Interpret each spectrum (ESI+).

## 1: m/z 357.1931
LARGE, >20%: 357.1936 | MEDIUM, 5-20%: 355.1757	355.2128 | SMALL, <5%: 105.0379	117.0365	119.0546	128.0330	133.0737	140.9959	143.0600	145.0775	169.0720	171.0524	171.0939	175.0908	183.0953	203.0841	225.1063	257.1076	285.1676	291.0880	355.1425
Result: Small ions: 169.0720 C6H9N4O2+, 143.0600 C9H7N2+. Retention time: 95 s.

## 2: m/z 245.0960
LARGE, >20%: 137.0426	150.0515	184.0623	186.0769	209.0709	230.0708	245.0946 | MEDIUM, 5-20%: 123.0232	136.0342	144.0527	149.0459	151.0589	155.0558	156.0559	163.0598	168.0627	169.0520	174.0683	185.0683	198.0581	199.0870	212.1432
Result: No annotation. Retention time: 18 s.

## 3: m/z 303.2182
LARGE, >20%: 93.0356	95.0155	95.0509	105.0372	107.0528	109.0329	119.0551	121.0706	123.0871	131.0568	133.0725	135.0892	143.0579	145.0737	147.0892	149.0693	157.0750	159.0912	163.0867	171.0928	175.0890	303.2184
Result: No confident match or formula. Retention time: 40 s.

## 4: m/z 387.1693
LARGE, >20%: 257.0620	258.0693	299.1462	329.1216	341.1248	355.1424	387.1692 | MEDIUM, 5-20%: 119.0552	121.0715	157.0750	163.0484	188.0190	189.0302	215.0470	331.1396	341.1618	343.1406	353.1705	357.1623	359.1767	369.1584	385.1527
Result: Ion formula probably C24H23N2O3+. A better scan would help confirm this. Retention time: 56 s.

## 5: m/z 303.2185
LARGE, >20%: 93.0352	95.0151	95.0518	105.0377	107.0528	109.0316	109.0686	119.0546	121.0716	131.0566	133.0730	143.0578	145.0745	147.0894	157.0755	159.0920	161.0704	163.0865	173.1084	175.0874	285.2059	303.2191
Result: Small ions: 157.0755 C10H9N2+. Retention time: 77 s.

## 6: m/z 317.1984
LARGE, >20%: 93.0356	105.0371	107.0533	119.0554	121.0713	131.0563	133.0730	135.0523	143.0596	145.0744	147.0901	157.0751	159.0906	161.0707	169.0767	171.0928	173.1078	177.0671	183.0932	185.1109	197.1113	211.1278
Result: Not annotated. Retention time: 11 s.

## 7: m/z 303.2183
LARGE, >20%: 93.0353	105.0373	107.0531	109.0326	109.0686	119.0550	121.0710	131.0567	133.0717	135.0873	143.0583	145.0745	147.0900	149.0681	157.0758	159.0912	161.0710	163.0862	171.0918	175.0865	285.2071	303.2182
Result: Losses from the precursor: H2O to 285.2071. Small ions: 157.0758 C10H9N2+. Retention time: 7 s.

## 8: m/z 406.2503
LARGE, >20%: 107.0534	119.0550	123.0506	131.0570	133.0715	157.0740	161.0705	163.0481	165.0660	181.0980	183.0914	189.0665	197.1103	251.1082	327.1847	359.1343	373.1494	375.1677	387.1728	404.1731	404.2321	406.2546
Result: Not annotated. Retention time: 33 s.

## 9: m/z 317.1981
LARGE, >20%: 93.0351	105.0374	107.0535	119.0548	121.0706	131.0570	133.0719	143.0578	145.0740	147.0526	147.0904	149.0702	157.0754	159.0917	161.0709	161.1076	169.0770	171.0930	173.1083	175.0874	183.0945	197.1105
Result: Small ions: 161.1076 C10H13N2+, 157.0754 C10H9N2+. Retention time: 102 s.

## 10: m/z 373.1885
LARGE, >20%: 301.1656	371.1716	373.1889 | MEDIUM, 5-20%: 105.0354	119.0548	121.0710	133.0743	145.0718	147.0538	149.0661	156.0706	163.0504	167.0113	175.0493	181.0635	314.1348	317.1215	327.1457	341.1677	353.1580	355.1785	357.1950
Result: Losses from the precursor: C2H6O to 327.1457. Retention time: 109 s.

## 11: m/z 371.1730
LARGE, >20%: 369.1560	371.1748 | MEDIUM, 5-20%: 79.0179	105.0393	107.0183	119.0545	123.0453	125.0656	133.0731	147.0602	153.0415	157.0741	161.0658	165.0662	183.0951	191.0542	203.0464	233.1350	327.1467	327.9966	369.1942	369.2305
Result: Small ions: 79.0179 C5H3O+. Retention time: 72 s.

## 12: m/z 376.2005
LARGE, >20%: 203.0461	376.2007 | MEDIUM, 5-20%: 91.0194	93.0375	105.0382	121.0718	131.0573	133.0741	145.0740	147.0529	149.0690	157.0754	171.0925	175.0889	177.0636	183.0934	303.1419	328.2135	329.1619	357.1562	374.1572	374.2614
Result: Ion formula probably C21H27N3NaO2+. Retention time: 73 s.

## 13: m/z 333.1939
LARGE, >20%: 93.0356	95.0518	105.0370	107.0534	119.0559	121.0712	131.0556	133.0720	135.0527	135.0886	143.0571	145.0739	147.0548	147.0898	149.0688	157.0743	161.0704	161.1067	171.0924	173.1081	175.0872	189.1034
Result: Small ions: 161.1067 C10H13N2+. Retention time: 88 s.

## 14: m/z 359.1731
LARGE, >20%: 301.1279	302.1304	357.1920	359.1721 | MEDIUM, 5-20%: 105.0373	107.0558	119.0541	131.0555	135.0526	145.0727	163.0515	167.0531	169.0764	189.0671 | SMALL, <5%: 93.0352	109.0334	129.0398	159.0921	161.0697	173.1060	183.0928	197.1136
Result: Likely metal adduct ion. Retention time: 68 s.

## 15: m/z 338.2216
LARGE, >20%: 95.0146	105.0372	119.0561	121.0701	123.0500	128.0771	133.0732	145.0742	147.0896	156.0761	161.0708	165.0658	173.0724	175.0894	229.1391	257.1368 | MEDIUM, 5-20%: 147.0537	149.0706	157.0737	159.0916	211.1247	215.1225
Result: Unknown. Retention time: 48 s.

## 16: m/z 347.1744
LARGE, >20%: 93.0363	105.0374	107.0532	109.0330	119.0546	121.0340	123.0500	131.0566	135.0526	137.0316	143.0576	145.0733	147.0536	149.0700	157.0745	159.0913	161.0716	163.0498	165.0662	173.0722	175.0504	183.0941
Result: Not annotated. Retention time: 87 s.

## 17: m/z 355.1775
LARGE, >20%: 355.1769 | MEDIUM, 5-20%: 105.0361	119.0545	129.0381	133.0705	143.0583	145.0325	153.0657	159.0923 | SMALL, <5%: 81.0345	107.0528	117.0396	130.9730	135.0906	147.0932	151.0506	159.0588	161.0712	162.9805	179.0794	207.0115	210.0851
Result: Small ions: 153.0657 C7H9N2O2+. Retention time: 93 s.

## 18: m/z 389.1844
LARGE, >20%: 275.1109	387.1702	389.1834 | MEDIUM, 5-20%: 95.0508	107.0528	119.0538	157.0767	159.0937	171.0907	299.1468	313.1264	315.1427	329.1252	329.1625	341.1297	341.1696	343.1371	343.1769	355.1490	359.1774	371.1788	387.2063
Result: Ion formula probably C19H26ClN6O+. A better scan would help confirm this. Retention time: 94 s.

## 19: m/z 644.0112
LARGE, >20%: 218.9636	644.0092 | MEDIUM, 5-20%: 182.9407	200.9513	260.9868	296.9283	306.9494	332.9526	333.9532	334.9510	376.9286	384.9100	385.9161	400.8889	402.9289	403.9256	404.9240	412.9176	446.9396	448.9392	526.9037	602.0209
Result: Likely inorganic or metal-containing ion. Retention time: 12 s.

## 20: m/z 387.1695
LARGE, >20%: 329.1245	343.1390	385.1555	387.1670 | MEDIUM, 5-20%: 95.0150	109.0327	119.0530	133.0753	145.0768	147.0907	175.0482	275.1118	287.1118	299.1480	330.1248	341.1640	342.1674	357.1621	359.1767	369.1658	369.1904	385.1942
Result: Losses from the precursor: CH2O2 to 341.1640. Retention time: 109 s.

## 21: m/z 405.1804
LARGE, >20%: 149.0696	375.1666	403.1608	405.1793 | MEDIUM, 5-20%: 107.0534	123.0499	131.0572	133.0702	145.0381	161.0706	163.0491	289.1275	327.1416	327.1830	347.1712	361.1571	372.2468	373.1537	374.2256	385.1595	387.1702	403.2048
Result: Ion formula probably C24H25N2O4+. A better scan would help confirm this. Retention time: 36 s.

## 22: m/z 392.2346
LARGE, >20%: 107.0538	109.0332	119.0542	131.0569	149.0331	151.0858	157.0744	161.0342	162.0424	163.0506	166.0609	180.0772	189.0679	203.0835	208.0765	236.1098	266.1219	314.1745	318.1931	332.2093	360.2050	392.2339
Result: No annotation. Retention time: 61 s.

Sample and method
Organism or sample type: Sarcophyton glaucum
Mass spectrometer: maXis
Method: C18 reverse phase, ESI positive, maXis
Extract: dichloromethane-methanol (1:1)
Latitude and longitude as deposited: 7.08 N, 134.26 E
Material: soft coral tissue, dried
Genotype: clade D
Data set: Sarcophyton coral samples from Palau
